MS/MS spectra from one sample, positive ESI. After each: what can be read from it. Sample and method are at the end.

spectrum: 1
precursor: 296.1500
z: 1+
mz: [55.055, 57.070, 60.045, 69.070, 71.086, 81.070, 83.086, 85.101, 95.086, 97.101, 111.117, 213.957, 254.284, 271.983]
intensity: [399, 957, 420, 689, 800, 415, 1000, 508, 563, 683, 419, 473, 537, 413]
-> Ion formula probably C15H22NO5+. (p = 0.80). Eluted at 305 s.
Assigned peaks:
- 55.055 C4H7+
- 57.070 C4H9+
- 60.045 C2H6NO+
- 69.070 C5H9+
- 71.086 C5H11+
- 81.070 C6H9+
- 83.086 C6H11+
- 85.101 C6H13+
- 95.086 C7H11+
- 97.101 C7H13+ (loss of C8H9NO5)
- 111.117 C8H15+ (loss of C7H7NO5)

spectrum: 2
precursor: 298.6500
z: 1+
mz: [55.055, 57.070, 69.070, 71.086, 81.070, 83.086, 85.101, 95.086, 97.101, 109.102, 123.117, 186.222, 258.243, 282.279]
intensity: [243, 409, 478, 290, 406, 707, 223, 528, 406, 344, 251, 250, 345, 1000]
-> Low-mass fragments fit 97.101 C7H13+, 95.086 C7H11+, 85.101 C6H13+, 83.086 C6H11+, 81.070 C6H9+, 71.086 C5H11+, 69.070 C5H9+, 57.070 C4H9+, 55.055 C4H7+. Eluted at 313 s.

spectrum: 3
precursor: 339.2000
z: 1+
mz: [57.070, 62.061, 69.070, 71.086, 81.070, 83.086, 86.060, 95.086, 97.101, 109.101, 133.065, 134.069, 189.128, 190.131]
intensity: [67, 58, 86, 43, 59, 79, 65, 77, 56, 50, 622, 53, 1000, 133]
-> Low-mass fragments fit 109.101 C8H13+, 97.101 C7H13+, 95.086 C7H11+, 86.060 C4H8NO+, 83.086 C6H11+, 81.070 C6H9+, 69.070 C5H9+, 62.061 C2H8NO+, 57.070 C4H9+. Ranked ion formulas (unconfirmed): C19H31O3S+ (score 0.08, explains 76%). Eluted at 331 s.

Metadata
Source: Mus musculus
Acquired on: Q Exactive
Study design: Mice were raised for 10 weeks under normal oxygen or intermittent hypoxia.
Sample metadata: material: aorta
Dataset: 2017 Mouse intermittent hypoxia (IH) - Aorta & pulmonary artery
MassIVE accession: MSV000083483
